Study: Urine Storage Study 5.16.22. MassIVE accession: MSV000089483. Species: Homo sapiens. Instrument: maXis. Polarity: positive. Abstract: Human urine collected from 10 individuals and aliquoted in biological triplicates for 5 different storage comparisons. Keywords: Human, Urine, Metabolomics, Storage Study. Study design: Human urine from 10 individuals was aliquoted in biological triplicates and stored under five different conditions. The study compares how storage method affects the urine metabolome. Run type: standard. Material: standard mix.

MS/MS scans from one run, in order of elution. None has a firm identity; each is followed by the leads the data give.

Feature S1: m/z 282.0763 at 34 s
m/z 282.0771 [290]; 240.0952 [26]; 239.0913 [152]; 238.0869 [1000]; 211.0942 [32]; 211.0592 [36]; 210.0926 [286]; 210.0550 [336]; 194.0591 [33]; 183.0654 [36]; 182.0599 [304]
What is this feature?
C16H12NO4+; most likely C16H11NO4 as [M+H]+. No structure assigned. Estimated probability 0.81.
Peak formulas, by exact mass: m/z 282.0771 C16H12NO4+ precursor | m/z 238.0869 C15H12NO2+ (CO2 lost) | m/z 210.0926 C14H12NO+ (C2O3 lost) | m/z 210.0550 C13H8NO2+ (C3H4O2 lost) | m/z 182.0599 C12H8NO+

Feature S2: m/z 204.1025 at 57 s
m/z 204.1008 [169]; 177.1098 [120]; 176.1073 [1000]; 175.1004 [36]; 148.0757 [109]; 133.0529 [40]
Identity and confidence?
Tentative composition C12H14NO2+. Estimated probability 0.50.
Peak formulas, by exact mass: m/z 204.1008 C12H14NO2+ precursor | m/z 176.1073 C11H14NO+ (CO lost) | m/z 148.0757 C9H10NO+ (C3H4O lost)
Ranked candidates for C12H13NO2 [M+H]+: 1-ethyl-5-hydroxy-2-methylindole-3-carbaldehyde, CCn1c(C)c(C=O)c2cc(O)ccc21 0.30 | something else 0.70

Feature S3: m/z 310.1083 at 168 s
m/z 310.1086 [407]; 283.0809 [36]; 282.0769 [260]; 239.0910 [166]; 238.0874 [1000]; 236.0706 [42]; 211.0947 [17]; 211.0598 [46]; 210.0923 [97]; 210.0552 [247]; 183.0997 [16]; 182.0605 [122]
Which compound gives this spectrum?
Tentative composition C18H16NO4+. Estimated probability 0.58.
Peak formulas, by exact mass: m/z 310.1086 C18H16NO4+ precursor | m/z 282.0769 C16H12NO4+ (C2H4 lost) | m/z 238.0874 C15H12NO2+ (C3H4O2 lost) | m/z 236.0706 C15H10NO2+ (C3H6O2 lost) | m/z 210.0923 C14H12NO+ | m/z 210.0552 C13H8NO2+ | m/z 182.0605 C12H8NO+

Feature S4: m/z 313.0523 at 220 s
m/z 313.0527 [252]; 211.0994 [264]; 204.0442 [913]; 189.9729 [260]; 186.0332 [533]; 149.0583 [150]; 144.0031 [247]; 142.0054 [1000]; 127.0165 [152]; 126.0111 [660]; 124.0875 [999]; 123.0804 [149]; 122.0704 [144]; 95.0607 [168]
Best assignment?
Tentatively Cc1cc(C)nc(NS(=O)(=O)c2ccc(N)c(Cl)c2)n1 (C12H13ClN4O2S, [M+H]+). Likely class: Benzene and substituted derivatives. Estimated probability 0.64.
Peak formulas, by exact mass: m/z 313.0527 C12H14ClN4O2S+ precursor | m/z 189.9729 C6H5ClNO2S+ | m/z 186.0332 C6H8N3O2S+ | m/z 124.0875 C6H10N3+ | m/z 123.0804 C8H11O+ | m/z 122.0704 C6H8N3+ | m/z 95.0607 C5H7N2+
Ranked candidates for C12H13ClN4O2S [M+H]+: Cc1cc(C)nc(NS(=O)(=O)c2ccc(N)c(Cl)c2)n1 0.64 | Cc1cc(C)nc(NS(=O)(=O)c2ccc(N)cc2Cl)n1 0.05 | something else 0.31

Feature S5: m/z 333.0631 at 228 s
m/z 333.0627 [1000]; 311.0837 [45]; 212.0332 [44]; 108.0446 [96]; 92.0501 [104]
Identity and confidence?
Likely Sulfadimethoxine, COc1cc(NS(=O)(=O)c2ccc(N)cc2)nc(OC)n1 (C12H14N4O4S, [M+Na]+). Likely class: Benzene and substituted derivatives. Another ion of the same compound would help confirm this. Estimated probability 0.73.
Peak formulas, by exact mass: m/z 333.0627 C12H14N4NaO4S+ precursor | m/z 108.0446 C6H6NO+ | m/z 92.0501 C6H6N+ (*c1ccc(N)cc1)

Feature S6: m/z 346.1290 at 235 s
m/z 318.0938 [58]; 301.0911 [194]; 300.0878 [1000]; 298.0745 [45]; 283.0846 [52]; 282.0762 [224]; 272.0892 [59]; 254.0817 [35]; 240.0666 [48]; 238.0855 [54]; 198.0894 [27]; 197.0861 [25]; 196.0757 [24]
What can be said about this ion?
C18H20NO6+; most likely C18H19NO6 as [M+H]+. No structure assigned. Estimated probability 0.85.
Peak formulas, by exact mass: m/z 318.0938 C16H16NO6+ (C2H4 lost) | m/z 300.0878 C16H14NO5+ (C2H6O lost) | m/z 282.0762 C16H12NO4+ (C2H8O2 lost) | m/z 272.0892 C15H14NO4+ (C3H6O2 lost) | m/z 240.0666 C14H10NO3+ | m/z 238.0855 C15H12NO2+

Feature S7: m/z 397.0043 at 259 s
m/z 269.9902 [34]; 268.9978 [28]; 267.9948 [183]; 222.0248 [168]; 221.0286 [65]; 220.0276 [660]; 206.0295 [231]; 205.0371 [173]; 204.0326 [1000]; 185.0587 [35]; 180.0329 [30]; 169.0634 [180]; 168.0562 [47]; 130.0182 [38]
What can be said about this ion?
C14H11Cl2N6O2S+; most likely C14H10Cl2N6O2S as [M+H]+. No structure assigned. Likely class: Benzene and substituted derivatives. Estimated probability 0.74.
Peak formulas, by exact mass: m/z 267.9948 C10H7ClN3O2S+

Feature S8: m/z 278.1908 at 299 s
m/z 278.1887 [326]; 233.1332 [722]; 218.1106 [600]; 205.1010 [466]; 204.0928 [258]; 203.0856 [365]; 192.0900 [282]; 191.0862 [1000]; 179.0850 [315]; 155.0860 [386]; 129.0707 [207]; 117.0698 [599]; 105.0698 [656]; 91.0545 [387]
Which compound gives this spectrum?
The ion is C20H24N+. Likely class: Dibenzocycloheptenes. This scan alone may not settle the call. Estimated probability 0.98.
Peak formulas, by exact mass: m/z 278.1887 C20H24N+ precursor | m/z 233.1332 C18H17+ (C2H7N lost) | m/z 205.1010 C16H13+ (C4H11N lost) | m/z 191.0862 C15H11+ (C5H13N lost) | m/z 179.0850 C14H11+ (C6H13N lost) | m/z 155.0860 C12H11+ | m/z 129.0707 C10H9+ | m/z 117.0698 C9H9+ | m/z 105.0698 C8H9+ | m/z 91.0545 C7H7+

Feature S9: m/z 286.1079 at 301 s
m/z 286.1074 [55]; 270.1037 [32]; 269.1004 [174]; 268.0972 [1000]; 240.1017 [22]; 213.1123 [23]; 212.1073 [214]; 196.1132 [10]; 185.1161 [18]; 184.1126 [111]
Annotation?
Likely Coumarin 343, O=C(O)c1cc2cc3c4c(c2oc1=O)CCCN4CCC3 (C16H15NO4, [M+H]+). Likely class: Coumarins and derivatives. Estimated probability 0.82.
Peak formulas, by exact mass: m/z 286.1074 C16H16NO4+ precursor | m/z 268.0972 C16H14NO3+ (H2O lost) | m/z 212.1073 C14H14NO+ (C2H2O3 lost) | m/z 184.1126 C13H14N+
Ranked candidates for C16H15NO4 [M+H]+: Coumarin 343, O=C(O)c1cc2cc3c4c(c2oc1=O)CCCN4CCC3 0.82 | something else 0.18

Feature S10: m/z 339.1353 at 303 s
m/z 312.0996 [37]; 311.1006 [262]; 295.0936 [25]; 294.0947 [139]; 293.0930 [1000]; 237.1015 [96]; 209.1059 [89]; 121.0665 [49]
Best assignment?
Candidate ion formulas, none certain: C19H19N2O4+ 0.14. Mass differences fit C2H6O to 293.0930.

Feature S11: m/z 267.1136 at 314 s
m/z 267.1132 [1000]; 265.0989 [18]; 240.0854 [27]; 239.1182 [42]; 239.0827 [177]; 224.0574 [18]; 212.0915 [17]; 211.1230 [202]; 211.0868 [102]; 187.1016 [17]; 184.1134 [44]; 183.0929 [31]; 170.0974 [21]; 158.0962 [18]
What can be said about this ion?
Tentatively N#Cc1cc2cc3c4c(c2oc1=O)CCCN4CCC3 (C16H14N2O2, [M+H]+). Estimated probability 0.63.
Peak formulas, by exact mass: m/z 267.1132 C16H15N2O2+ precursor | m/z 239.1182 C15H15N2O+ (CO lost) | m/z 239.0827 C14H11N2O2+ (C2H4 lost) | m/z 211.1230 C14H15N2+ (C2O2 lost) | m/z 211.0868 C13H11N2O+ (C3H4O lost) | m/z 170.0974 C12H12N+ (C4H3NO2 lost) | m/z 158.0962 C11H12N+
Ranked candidates for C16H14N2O2 [M+H]+: N#Cc1cc2cc3c4c(c2oc1=O)CCCN4CCC3 0.63 | something else 0.37

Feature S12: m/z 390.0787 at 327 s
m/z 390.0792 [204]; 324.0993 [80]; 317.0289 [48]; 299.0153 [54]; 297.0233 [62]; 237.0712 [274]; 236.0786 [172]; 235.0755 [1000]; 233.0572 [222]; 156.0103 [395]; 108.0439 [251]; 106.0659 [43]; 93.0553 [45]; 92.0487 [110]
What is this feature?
Tentative composition C17H17ClN5O2S+. Estimated probability 0.62.
Peak formulas, by exact mass: m/z 390.0792 C17H17ClN5O2S+ precursor | m/z 324.0993 C17H15ClN5+ (H2O2S lost) | m/z 299.0153 C14H8ClN4S+ (C3H9NO2 lost) | m/z 297.0233 C16H10ClN2S+ (CH7N3O2 lost) | m/z 108.0439 C6H6NO+ | m/z 106.0659 C7H8N+ | m/z 92.0487 C6H6N+

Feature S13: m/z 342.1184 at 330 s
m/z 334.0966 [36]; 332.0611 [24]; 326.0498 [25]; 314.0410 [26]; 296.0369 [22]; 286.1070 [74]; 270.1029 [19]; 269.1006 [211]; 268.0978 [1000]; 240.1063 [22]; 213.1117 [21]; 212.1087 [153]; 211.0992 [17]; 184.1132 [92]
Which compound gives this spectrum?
Candidate ion formulas, none certain: C16H24NO3S2+ 0.12.

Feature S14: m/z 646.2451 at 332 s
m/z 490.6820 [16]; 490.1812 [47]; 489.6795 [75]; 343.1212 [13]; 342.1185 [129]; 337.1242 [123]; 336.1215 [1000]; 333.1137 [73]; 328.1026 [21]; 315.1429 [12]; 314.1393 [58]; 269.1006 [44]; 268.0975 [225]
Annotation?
Candidate ion formulas, none certain: C39H36NO8+ 0.09.

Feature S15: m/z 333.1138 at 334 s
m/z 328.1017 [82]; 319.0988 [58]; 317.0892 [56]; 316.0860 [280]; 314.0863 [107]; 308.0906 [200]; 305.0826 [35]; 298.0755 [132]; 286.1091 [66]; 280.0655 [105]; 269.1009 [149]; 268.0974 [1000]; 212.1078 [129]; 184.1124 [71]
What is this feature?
Reads as metal adduct ion. Estimated probability 0.62.

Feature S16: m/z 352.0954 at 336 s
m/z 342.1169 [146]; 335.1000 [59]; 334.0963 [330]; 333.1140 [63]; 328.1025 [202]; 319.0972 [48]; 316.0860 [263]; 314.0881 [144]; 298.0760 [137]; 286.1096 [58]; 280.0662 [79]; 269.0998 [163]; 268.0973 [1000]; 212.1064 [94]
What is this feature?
Likely Coumarin 314, CCOC(=O)c1cc2cc3c4c(c2oc1=O)CCCN4CCC3 (C18H19NO4, [M+K]+). Some main peaks are unassigned, so the spectrum may be mixed.

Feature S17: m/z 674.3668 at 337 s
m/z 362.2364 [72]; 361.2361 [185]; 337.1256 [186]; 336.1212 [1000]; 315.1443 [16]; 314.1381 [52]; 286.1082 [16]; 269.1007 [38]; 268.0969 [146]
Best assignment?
Candidate ion formulas, none certain: C33H57NO11P+ 0.22.

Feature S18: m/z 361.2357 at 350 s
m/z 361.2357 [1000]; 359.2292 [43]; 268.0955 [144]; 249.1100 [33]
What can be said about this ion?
Tentative composition C20H34NaO4+. Another ion of the same compound would help confirm this.

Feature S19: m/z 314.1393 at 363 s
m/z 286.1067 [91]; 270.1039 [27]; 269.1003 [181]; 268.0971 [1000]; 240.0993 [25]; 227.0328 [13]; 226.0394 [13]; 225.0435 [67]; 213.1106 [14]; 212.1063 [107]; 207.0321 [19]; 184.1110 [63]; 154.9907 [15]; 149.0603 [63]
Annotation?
Likely Coumarin 314, CCOC(=O)c1cc2cc3c4c(c2oc1=O)CCCN4CCC3 (C18H19NO4, [M+H]+). Likely class: Coumarins and derivatives. Estimated probability 0.88.
Peak formulas, by exact mass: m/z 286.1067 C16H16NO4+ (C2H4 lost) | m/z 268.0971 C16H14NO3+ (C2H6O lost) | m/z 212.1063 C14H14NO+ | m/z 184.1110 C13H14N+ | m/z 149.0603 C9H9O2+
Ranked candidates for C18H19NO4 [M+H]+: Coumarin 314, CCOC(=O)c1cc2cc3c4c(c2oc1=O)CCCN4CCC3 0.88 | something else 0.12

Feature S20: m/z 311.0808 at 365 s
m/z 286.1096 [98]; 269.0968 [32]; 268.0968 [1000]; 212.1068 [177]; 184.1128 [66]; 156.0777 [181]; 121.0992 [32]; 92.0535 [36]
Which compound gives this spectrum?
Tentative composition C12H15N4O4S+. Some main peaks are unassigned, so the spectrum may be mixed.

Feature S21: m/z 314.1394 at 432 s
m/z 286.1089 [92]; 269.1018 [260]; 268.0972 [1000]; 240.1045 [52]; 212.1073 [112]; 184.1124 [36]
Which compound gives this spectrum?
[M+H]+ of C18H19NO4; probably Coumarin 314, CCOC(=O)c1cc2cc3c4c(c2oc1=O)CCCN4CCC3 or a near isomer. Likely class: Coumarins and derivatives. Estimated probability 0.80.
Peak formulas, by exact mass: m/z 286.1089 C16H16NO4+ (C2H4 lost) | m/z 268.0972 C16H14NO3+ (C2H6O lost) | m/z 212.1073 C14H14NO+
Ranked candidates for C18H19NO4 [M+H]+: Coumarin 314, CCOC(=O)c1cc2cc3c4c(c2oc1=O)CCCN4CCC3 0.45 | something else 0.55

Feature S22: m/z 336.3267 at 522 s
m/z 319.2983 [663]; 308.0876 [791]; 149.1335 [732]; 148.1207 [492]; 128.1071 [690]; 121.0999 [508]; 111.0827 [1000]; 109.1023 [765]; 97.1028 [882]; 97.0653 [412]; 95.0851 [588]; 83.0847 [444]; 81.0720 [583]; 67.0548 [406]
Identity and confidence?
Tentative composition C22H42NO+. Estimated probability 0.85.
Peak formulas, by exact mass: m/z 319.2983 C22H39O+ (NH3 lost) | m/z 128.1071 C7H14NO+ | m/z 121.0999 C9H13+ | m/z 109.1023 C8H13+ | m/z 97.0653 C6H9O+ | m/z 95.0851 C7H11+ | m/z 83.0847 C6H11+ | m/z 67.0548 C5H7+

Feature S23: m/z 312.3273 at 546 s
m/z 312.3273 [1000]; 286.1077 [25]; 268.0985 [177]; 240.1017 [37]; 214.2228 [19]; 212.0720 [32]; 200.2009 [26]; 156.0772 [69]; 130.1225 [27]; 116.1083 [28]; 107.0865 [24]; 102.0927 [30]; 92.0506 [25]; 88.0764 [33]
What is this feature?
The ion is C20H42NO+. This scan alone may not settle the call.

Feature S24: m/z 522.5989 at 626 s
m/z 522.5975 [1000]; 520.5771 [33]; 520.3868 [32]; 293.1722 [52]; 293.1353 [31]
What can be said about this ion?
Tentative composition C36H76N+.

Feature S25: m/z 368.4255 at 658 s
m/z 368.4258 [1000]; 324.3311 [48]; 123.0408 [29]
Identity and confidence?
Tentative composition C25H54N+.
